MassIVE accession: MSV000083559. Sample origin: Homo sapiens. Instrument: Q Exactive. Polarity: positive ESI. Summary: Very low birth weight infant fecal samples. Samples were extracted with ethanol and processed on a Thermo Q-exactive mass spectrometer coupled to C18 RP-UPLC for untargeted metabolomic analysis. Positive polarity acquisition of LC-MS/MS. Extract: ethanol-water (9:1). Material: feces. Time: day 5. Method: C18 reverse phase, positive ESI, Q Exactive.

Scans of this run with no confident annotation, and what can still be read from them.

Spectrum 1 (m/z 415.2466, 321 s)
57.0704 <7%>[C4H9+] 69.0703 <8%>[C5H9+] 71.0859 <4%>[C5H11+] 73.0288 <12%>[C3H5O2+] 81.0701 <6%>[C6H9+] 83.0856 <6%>[C6H11+] 89.0598 <15%> 95.0855 <7%>[C7H11+] 97.0649 <6%>[C6H9O+] 97.1014 <4%>[C7H13+] 107.0854 <2%>[C8H11+] 109.1014 <5%>[C8H13+] 119.0856 <26%>[C9H11+] 120.0891 <2%> 123.1172 <2%>[C9H15+] 125.0598 <12%>[C7H9O2+] 133.0858 <9%> 143.0703 <13%>[C7H11O3+] 176.9930 <2%> 177.1118 <2%> 371.2295 <3%> 415.2467 <100%>[C25H35O5+ (precursor)]
-> Best ion formula, uncertain: C25H35O5+.
Structure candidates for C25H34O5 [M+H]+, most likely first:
- (3-dodecyl-1,4-dioxonaphthalen-2-yl) ethyl carbonate, CCCCCCCCCCCCC1=C(OC(=O)OCC)C(=O)c2ccccc2C1=O: 0.20
- something else: 0.80

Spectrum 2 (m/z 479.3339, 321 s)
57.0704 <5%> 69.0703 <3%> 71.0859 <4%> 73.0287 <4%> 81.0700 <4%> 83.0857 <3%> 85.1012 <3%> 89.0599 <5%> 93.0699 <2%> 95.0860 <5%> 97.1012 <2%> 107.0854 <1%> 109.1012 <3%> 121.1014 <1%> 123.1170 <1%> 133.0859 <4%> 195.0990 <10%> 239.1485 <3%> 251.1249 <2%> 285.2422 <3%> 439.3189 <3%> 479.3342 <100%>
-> Fragments with one fitting formula: 123.1170 C9H15+, 121.1014 C9H13+, 109.1012 C8H13+, 107.0854 C8H11+, 97.1012 C7H13+, 95.0860 C7H11+, 93.0699 C7H9+, 89.0599 C4H9O2+, 85.1012 C6H13+, 83.0857 C6H11+, 81.0700 C6H9+, 73.0287 C3H5O2+, 71.0859 C5H11+, 69.0703 C5H9+, 57.0704 C4H9+. Often a marker: 89.0599 (polyethylene glycol unit); isomers are possible. Tentative formulas, best first: C26H48NaO6+ (95% of fragment height).

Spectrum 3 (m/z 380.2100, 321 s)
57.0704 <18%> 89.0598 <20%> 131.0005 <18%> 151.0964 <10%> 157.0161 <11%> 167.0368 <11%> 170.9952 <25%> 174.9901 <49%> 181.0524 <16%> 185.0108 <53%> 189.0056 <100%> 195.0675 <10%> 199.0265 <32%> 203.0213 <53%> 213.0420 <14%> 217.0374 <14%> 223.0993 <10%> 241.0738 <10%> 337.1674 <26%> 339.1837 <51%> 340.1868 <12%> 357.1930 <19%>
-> Reads as metal adduct ion.
